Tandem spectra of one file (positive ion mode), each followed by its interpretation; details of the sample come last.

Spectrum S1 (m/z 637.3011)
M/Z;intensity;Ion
57.0703;78;C4H9+
83.0501;23;C5H7O+
91.0548;6;C7H7+
147.1175;44;C11H15+
161.1338;9;C12H17+
163.0165;13;
189.1655;9;
239.0481;10;
337.0222;100;
338.0220;13;
393.0868;69;C15H23O8P2+
394.0858;15;
469.1186;11;C21H27O8P2+
470.1177;8;
525.1812;60;C25H35O8P2+
526.1817;13;
581.2408;52;C29H43O8P2+ (loss of C4H8)
582.2419;18;
Assignment: Likely formula C33H50O8P2 ([M+H]+, ion C33H51O8P2+). Confidence 0.77. tR 250 s.
Chance of each structure for C33H50O8P2 [M+H]+: CC(C)(C)c1ccc(OP2(=O)OCC3(CO2)COP(=O)(Oc2ccc(C(C)(C)C)cc2C(C)(C)C)OC3)c(C(C)(C)C)c1: 48% | something else: 52%

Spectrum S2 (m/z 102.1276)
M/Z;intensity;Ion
51.0209;11;
51.1428;7;
58.0663;100;C3H8N+ (loss of C3H8)
77.0426;14;
Assignment: Likely formula C6H15N ([M+H]+, ion C6H16N+). Likely class: Organonitrogen compounds. Confidence 0.92. tR 251 s.
Chance of each structure: Triethylamine, CCN(CC)CC as [M+H]+: 40% | trimethyl(propyl)azanium, CCC[N+](C)(C)C as [M]+: 22% | N,N-dimethylbutylamine, CCCCN(C)C as [M+H]+: 5% | diethyl(dimethyl)azanium, CC[N+](C)(C)CC as [M]+: 4% | something else: 29%

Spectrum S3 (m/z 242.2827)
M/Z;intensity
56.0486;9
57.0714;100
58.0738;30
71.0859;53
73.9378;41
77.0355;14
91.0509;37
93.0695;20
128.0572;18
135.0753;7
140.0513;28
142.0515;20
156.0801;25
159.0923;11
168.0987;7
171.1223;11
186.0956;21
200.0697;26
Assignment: The ion is C16H36N+. Some main peaks are unassigned, so the spectrum may be mixed. tR 256 s.

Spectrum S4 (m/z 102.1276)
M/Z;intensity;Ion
51.0238;14;
58.0641;100;C3H8N+ (loss of C3H8)
59.0655;14;
Assignment: [M+H]+ of C6H15N, probably Triethylamine, CCN(CC)CC. Likely class: Organonitrogen compounds. Confidence 0.76. tR 271 s.
Chance of each structure for C6H15N [M+H]+: Triethylamine, CCN(CC)CC: 76% | something else: 24%

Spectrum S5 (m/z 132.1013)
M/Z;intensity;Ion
56.0514;13;
58.0653;100;C3H8N+ (loss of C3H6O2)
59.0725;10;
62.9314;7;
79.0547;7;C6H7+ (loss of 2 H2O + NH3)
92.0456;8;
Assignment: The ion is C6H14NO2+. This scan alone may not settle the call. Confidence 0.98. tR 284 s.

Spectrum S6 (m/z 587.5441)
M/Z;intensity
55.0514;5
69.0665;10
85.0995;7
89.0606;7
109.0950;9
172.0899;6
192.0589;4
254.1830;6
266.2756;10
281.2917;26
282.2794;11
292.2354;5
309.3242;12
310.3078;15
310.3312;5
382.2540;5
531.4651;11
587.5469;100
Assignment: The ion is C36H72N2NaO2+. This ion alone may not settle the call. tR 291 s.

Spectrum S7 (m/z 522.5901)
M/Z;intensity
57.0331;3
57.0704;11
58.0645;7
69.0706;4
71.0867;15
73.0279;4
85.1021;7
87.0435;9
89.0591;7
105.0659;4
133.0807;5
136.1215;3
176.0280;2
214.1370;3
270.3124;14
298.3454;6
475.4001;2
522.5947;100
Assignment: Best ion formula, uncertain: C36H76N+. This scan alone may not settle the call. tR 294 s.

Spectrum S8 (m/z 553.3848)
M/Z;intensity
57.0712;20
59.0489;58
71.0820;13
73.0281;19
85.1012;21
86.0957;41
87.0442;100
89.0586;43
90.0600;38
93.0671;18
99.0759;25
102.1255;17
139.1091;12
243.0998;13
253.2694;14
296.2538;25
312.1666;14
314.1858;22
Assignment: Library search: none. No confident formula. Fragments with one fitting formula: 89.0586 C4H9O2+, 87.0442 C4H7O2+, 86.0957 C5H12N+, 85.1012 C6H13+, 73.0281 C3H5O2+, 59.0489 C3H7O+, 57.0712 C4H9+. Possible markers: 89.0586 (polyethylene glycol unit), 86.0957 (leucine or isoleucine immonium). tR 299 s.

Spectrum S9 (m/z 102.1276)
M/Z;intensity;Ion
58.0659;100;C3H8N+ (loss of C3H8)
77.0139;6;
Assignment: Likely formula C6H15N ([M+H]+, ion C6H16N+). This scan alone may not settle the call. Confidence 0.90. tR 306 s.
Chance of each structure for C6H15N [M+H]+: Triethylamine, CCN(CC)CC: 27% | Dipropylamine, CCCNCCC: 11% | hexylamine, CCCCCCN: 6% | something else: 56%

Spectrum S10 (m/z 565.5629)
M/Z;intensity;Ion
55.0520;4;
57.0328;6;C3H5O+
61.0759;7;C2H9N2+
87.0435;6;C4H7O2+
97.1074;4;
115.0736;5;
281.2940;12;C18H37N2+
282.2781;100;C18H36NO+
283.2814;16;
309.3260;15;C20H41N2+
310.3093;87;C20H40NO+
311.3150;17;
Assignment: Likely N-[2-(hexadecanoylamino)ethyl]octadecanamide, CCCCCCCCCCCCCCCCCC(=O)NCCNC(=O)CCCCCCCCCCCCCCC or a close isomer (C36H72N2O2, [M+H]+). Confidence 0.72. tR 307 s.
Chance of each structure for C36H72N2O2 [M+H]+: N-[2-(hexadecanoylamino)ethyl]octadecanamide, CCCCCCCCCCCCCCCCCC(=O)NCCNC(=O)CCCCCCCCCCCCCCC: 72% | something else: 28%

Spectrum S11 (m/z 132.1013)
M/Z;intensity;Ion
57.0525;7;
58.0647;100;C3H8N+ (loss of C3H6O2)
59.0674;5;
60.0829;3;
62.9301;13;
64.9280;10;
73.0307;7;
93.0601;4;
117.0534;5;
Assignment: The ion is C6H14NO2+. This scan alone may not settle the call. Confidence 0.98. tR 310 s.
Chance of each structure: Beta-alanine betaine, C[N+](C)(C)CCC(=O)[O-] as [M]+: 23% | Alanine betaine, CC(C(=O)[O-])[N+](C)(C)C as [M+H]+: 6% | (3-hydroxy-2-oxopropyl)-trimethylazanium, C[N+](C)(C)CC(=O)CO as [M]+: 5% | (2-methoxy-2-oxoethyl)-trimethylazanium, COC(=O)C[N+](C)(C)C as [M]+: 4% | something else: 62%

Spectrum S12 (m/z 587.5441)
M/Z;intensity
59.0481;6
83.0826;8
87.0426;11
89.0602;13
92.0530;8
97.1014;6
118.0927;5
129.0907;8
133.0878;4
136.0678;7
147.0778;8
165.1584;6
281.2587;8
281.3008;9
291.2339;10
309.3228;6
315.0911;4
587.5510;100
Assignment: The ion is C36H72N2NaO2+. This ion alone may not settle the call. tR 312 s.

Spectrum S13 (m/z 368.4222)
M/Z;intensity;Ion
57.0698;31;C4H9+
58.0658;14;C3H8N+
59.0508;6;
60.0803;100;C3H10N+
71.0874;7;
73.0456;5;
86.1037;4;
91.0505;3;
94.0640;3;
325.3203;3;
341.2907;6;
368.4208;27;C25H54N+ (precursor)
Assignment: Tentatively docosyl(trimethyl)azanium, CCCCCCCCCCCCCCCCCCCCCC[N+](C)(C)C or a related isomer (C25H54N, [M]+). Likely class: Organonitrogen compounds. This scan alone may not settle the call. Confidence 0.63. tR 312 s.
Chance of each structure for C25H54N [M]+: docosyl(trimethyl)azanium, CCCCCCCCCCCCCCCCCCCCCC[N+](C)(C)C: 63% | something else: 37%

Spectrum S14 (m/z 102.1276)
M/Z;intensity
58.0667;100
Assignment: The ion is C6H16N+. This scan alone may not settle the call. Some main peaks are unassigned, so the spectrum may be mixed. tR 317 s.

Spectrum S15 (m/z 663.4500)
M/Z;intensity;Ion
57.0693;18;C4H9+ (piece *C(C)(C)C)
59.0509;3;
87.0438;3;
117.0936;4;
327.0734;5;
383.1407;12;C22H24O4P+
439.2010;55;C26H32O4P+
440.2028;14;
495.2643;100;C30H40O4P+
496.2630;30;
497.2686;9;
551.3277;22;C34H48O4P+
552.3305;9;
608.3871;3;
Assignment: [M+H]+ of C42H63O4P, probably Tris(2,4-di-tert-butylphenyl)phosphate, CC(C)(C)c1ccc(OP(=O)(Oc2ccc(C(C)(C)C)cc2C(C)(C)C)Oc2ccc(C(C)(C)C)cc2C(C)(C)C)c(C(C)(C)C)c1. Likely class: Organic phosphoric acids and derivatives. Confidence 0.82. tR 319 s.
Chance of each structure for C42H63O4P [M+H]+: Tris(2,4-di-tert-butylphenyl)phosphate, CC(C)(C)c1ccc(OP(=O)(Oc2ccc(C(C)(C)C)cc2C(C)(C)C)Oc2ccc(C(C)(C)C)cc2C(C)(C)C)c(C(C)(C)C)c1: 82% | something else: 18%

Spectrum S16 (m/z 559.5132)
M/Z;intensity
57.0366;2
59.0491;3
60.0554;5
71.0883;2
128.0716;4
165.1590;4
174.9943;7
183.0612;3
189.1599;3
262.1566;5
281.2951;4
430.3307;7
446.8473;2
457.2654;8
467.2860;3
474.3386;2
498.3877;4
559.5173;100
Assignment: The ion is C34H68N2NaO2+. This ion alone may not settle the call. tR 325 s.

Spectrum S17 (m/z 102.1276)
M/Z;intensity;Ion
51.0220;22;
58.0641;100;C3H8N+ (loss of C3H8)
58.8790;15;
Assignment: [M+H]+ of C6H15N, probably Triethylamine, CCN(CC)CC. Likely class: Organonitrogen compounds. Confidence 0.76. tR 341 s.
Chance of each structure for C6H15N [M+H]+: Triethylamine, CCN(CC)CC: 76% | something else: 24%

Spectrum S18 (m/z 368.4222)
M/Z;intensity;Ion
57.0325;4;
57.0708;34;C4H9+
58.0647;11;C3H8N+
58.0751;4;
60.0812;100;C3H10N+
61.0836;12;
71.0859;10;C5H11+
93.0669;4;
112.0758;5;
301.0954;4;
368.4232;45;C25H54N+ (precursor)
Assignment: Likely docosyl(trimethyl)azanium, CCCCCCCCCCCCCCCCCCCCCC[N+](C)(C)C or a close isomer (C25H54N, [M]+). Likely class: Organonitrogen compounds. Confidence 0.76. tR 347 s.
Chance of each structure for C25H54N [M]+: docosyl(trimethyl)azanium, CCCCCCCCCCCCCCCCCCCCCC[N+](C)(C)C: 76% | something else: 24%

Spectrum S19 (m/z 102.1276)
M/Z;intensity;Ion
58.0653;100;C3H8N+ (loss of C3H8)
58.5478;3;
79.0545;15;
Assignment: Likely formula C6H15N ([M+H]+, ion C6H16N+). This scan alone may not settle the call. Confidence 0.89. tR 354 s.
Chance of each structure for C6H15N [M+H]+: Triethylamine, CCN(CC)CC: 23% | Dipropylamine, CCCNCCC: 8% | hexylamine, CCCCCCN: 6% | something else: 63%

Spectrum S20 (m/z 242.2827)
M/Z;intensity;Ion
57.0698;100;C4H9+
83.0586;8;
105.0693;29;
Assignment: The ion is C16H36N+. Likely class: Organonitrogen compounds. Confidence 1.00. tR 356 s.

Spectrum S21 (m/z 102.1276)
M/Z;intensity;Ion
56.0511;11;
58.0652;100;C3H8N+ (loss of C3H8)
73.0863;11;
74.0983;20;
75.0095;7;
88.9375;6;
Assignment: Likely formula C6H15N ([M+H]+, ion C6H16N+). Likely class: Organonitrogen compounds. Confidence 0.84. tR 363 s.
Chance of each structure for C6H15N [M+H]+: Triethylamine, CCN(CC)CC: 21% | 1,3-Dimethylbutylamine, CC(C)CC(C)N: 12% | hexylamine, CCCCCCN: 10% | Dipropylamine, CCCNCCC: 4% | N,N-dimethylbutylamine, CCCCN(C)C: 4% | something else: 49%

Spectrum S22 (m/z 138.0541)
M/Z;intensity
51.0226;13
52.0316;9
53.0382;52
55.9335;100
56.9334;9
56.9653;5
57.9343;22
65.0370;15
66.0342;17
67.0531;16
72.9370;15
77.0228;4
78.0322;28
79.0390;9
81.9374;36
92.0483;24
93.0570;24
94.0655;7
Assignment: The ion is C7H8NO2+. Some main peaks are unassigned, so the spectrum may be mixed. tR 365 s.

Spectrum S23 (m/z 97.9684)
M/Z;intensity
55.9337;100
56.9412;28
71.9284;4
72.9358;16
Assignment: Likely inorganic or metal-containing ion. Confidence 0.80. tR 369 s.

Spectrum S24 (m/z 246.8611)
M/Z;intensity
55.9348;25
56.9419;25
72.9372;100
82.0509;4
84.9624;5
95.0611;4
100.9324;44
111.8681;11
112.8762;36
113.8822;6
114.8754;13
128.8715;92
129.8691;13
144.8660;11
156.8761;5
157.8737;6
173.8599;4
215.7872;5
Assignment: Likely inorganic or metal-containing ion. Confidence 0.80. tR 370 s.

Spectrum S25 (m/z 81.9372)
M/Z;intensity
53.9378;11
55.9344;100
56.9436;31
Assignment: Likely inorganic or metal-containing ion. Confidence 0.80. tR 371 s.

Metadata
Study organism: Marine sponges, algae and tunicates
Study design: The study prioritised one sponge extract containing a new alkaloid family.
Method: UPLC-QTOF MS/MS, Agilent 6545
Extract: n-BuOH partition of EtOH extract
Material: marine sponge n-BuOH extract
Project: Marine Specimens Lab
